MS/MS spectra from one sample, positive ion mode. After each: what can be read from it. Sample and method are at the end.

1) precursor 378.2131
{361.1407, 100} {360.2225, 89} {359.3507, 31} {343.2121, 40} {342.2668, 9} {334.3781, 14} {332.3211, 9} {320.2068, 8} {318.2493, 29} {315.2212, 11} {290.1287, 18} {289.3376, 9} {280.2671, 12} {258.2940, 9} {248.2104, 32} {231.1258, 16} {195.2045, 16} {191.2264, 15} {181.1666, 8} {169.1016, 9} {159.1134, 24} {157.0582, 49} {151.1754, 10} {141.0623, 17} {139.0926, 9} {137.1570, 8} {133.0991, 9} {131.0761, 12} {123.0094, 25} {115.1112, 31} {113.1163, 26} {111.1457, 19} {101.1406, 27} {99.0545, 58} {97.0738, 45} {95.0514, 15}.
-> Best ion formula, uncertain: C17H32NO8+. A better scan would help confirm this. Some main peaks are unassigned, so the spectrum may be mixed. Retention 585 s.

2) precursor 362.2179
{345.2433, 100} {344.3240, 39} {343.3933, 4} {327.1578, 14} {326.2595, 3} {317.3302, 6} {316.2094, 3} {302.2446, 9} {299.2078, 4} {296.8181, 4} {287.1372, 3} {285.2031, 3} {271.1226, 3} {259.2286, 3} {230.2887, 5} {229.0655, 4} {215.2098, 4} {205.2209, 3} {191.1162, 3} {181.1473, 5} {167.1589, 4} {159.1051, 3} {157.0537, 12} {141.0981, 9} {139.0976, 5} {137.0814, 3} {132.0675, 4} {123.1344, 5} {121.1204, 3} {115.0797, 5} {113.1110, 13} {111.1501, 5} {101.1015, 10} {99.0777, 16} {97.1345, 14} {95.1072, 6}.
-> Composition C17H32NO7+; not identified further. A better scan would help confirm this. Some main peaks are unassigned, so the spectrum may be mixed. Retention 588 s.

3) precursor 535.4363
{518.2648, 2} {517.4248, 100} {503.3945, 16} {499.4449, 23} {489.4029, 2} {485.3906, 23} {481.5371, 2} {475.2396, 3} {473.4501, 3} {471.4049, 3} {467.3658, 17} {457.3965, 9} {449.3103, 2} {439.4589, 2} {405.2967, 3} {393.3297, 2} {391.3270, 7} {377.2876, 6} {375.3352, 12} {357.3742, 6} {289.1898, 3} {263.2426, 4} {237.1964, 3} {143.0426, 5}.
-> Best ion formula, uncertain: C33H59O5+. Retention 589 s.
Ranked candidates for C33H58O5 [M+H]+: CCCCCCCCC(O)C(CCCCCCCCCCCCCCCc1cc(O)cc(O)c1)OC(C)=O (15%); COC(C)(C)CCCC(C)(O)C1CCC2(C)C1C(O)CC1C3(C)CCC(OC(C)=O)C(C)(C)C3CCC12C (3%); not listed (82%)
Fragment ions: 357.3742: C23H49O2+; 517.4248: C33H57O4+

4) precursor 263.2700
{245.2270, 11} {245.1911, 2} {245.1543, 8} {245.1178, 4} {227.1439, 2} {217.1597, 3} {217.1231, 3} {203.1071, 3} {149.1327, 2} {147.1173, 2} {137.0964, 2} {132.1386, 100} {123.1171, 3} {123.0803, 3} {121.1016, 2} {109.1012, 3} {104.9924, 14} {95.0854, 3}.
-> Best ion formula, uncertain: C14H35N2O2+. Retention 592 s.
Fragment ions: 132.1386: C7H18NO+

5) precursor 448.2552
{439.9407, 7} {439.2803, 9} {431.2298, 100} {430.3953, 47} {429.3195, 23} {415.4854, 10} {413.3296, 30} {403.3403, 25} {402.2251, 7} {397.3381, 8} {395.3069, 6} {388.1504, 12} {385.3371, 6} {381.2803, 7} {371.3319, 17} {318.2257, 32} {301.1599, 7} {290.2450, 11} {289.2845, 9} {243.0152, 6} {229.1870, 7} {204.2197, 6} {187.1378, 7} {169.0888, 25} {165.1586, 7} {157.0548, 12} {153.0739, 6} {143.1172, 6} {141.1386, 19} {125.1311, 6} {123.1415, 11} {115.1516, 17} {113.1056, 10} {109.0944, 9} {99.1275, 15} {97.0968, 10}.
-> Losses from the precursor: NH3 to 431.2298. By mass alone: 141.1386 C8H17N2+. Retention 595 s.

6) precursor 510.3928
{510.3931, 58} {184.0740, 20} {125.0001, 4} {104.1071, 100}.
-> Probably LPC O-18:0, C26H56NO6P, as [M+H]+. Retention 606 s.
Fragment ions: 104.1071: C5H14NO+; 184.0740: C5H15NO4P+; 510.3931: C26H57NO6P+ (precursor)

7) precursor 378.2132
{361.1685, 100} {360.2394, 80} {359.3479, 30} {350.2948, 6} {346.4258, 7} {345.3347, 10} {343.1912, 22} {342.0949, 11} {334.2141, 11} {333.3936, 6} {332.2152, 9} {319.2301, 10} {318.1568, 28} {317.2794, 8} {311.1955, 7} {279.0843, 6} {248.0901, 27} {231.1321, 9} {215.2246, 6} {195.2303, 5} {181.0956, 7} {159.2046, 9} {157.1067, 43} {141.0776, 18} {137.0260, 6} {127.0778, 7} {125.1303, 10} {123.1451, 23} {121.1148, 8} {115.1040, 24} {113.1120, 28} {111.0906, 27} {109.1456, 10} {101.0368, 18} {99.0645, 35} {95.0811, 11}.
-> Best ion formula, uncertain: C17H32NO8+. A better scan would help confirm this. Some main peaks are unassigned, so the spectrum may be mixed. Retention 608 s.

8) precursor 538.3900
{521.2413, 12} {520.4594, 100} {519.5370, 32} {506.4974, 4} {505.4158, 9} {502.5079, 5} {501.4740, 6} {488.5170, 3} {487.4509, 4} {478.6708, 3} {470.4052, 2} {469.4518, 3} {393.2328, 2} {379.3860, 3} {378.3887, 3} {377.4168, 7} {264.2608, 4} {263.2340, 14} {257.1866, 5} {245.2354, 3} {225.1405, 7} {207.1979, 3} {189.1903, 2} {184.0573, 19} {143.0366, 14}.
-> Best ion formula, uncertain: C27H57NO7P+. A better scan would help confirm this. Some main peaks are unassigned, so the spectrum may be mixed. Retention 610 s.

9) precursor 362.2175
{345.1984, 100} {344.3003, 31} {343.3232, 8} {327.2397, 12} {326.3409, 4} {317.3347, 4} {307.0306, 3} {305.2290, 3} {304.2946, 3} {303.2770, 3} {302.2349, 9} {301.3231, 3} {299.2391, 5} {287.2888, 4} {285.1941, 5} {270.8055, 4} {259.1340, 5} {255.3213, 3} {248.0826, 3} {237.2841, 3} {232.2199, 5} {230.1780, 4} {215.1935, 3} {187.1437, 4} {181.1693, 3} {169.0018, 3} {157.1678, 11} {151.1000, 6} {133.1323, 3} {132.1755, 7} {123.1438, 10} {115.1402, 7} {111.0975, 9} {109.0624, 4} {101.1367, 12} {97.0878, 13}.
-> Composition C17H32NO7+; not identified further. A better scan would help confirm this. Some main peaks are unassigned, so the spectrum may be mixed. Retention 612 s.

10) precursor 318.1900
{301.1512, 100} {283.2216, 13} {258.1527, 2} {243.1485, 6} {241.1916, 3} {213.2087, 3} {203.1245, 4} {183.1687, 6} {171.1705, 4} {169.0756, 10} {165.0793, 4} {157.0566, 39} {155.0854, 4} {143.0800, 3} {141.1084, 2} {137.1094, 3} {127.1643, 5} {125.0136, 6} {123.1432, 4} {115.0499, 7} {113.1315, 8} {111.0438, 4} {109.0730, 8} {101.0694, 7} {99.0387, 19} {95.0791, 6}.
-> Composition C15H28NO6+; not identified further. A better scan would help confirm this. Retention 613 s.

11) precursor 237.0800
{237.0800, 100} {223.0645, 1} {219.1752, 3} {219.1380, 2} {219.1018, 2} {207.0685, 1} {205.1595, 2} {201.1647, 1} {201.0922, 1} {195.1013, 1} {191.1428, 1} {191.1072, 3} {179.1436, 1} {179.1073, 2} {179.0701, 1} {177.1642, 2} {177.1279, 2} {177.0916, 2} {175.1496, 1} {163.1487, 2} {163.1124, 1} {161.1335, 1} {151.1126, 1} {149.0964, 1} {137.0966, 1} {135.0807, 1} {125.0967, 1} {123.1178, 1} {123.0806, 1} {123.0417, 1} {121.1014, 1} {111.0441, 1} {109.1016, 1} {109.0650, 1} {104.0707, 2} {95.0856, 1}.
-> Losses from the precursor: CH2O to 207.0685. By mass alone: 149.0964 C10H13O+, 135.0807 C9H11O+, 125.0967 C8H13O+, 123.0806 C8H11O+, 121.1014 C9H13+, 109.1016 C8H13+, 109.0650 C7H9O+, 95.0856 C7H11+. Retention 614 s.

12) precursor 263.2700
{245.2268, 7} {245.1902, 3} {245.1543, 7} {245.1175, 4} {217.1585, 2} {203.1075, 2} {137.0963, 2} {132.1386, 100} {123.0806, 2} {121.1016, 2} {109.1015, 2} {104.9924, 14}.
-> Best ion formula, uncertain: C14H35N2O2+. Retention 615 s.
Fragment ions: 132.1386: C7H18NO+

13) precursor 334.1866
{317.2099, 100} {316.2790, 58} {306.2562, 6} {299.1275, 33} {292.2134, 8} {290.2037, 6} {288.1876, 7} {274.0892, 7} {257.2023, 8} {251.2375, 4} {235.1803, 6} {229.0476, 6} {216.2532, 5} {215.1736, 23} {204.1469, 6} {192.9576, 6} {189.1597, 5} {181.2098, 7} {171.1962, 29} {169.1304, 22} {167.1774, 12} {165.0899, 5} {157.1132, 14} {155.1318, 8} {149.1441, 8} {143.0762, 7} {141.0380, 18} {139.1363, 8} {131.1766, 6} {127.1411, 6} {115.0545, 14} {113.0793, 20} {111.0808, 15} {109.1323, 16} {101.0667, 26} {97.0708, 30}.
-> By mass alone: 115.0545 C9H7+, 111.0808 C7H11O+. Retention 623 s.

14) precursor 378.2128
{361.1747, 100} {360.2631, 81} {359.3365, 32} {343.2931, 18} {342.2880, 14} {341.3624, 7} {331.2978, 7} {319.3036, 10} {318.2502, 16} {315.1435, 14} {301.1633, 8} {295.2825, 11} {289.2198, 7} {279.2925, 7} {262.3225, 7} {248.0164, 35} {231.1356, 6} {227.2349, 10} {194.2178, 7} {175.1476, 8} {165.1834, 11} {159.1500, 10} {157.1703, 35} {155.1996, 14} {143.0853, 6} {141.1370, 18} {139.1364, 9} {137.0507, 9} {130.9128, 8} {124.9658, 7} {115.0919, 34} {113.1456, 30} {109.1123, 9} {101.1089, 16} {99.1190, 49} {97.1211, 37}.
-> By mass alone: 159.1500 C8H19N2O+, 157.1703 C9H21N2+, 143.0853 C11H11+. Retention 631 s.

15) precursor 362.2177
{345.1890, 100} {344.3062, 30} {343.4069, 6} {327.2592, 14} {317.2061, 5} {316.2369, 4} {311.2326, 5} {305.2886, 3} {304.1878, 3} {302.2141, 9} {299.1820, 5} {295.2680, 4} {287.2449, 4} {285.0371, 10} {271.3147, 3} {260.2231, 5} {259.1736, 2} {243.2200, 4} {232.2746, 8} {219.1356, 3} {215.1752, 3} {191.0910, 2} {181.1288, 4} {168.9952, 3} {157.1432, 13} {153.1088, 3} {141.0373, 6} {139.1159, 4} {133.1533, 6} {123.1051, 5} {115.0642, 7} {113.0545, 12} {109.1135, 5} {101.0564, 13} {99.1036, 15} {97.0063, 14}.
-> Composition C17H32NO7+; not identified further. A better scan would help confirm this. Retention 645 s.

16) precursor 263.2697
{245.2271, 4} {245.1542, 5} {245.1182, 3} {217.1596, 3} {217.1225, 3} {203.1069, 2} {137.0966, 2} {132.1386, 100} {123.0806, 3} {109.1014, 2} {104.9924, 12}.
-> Best ion formula, uncertain: C14H35N2O2+. Retention 646 s.
Fragment ions: 132.1386: C7H18NO+

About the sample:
Organism: Homo sapiens
Acquired on: LTQ Velos ETD
Study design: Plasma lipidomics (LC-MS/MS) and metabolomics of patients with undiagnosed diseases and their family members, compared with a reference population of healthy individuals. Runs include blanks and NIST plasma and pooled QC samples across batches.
Material: blood plasma
Method: LC-MS/MS lipidomics, positive mode
Title: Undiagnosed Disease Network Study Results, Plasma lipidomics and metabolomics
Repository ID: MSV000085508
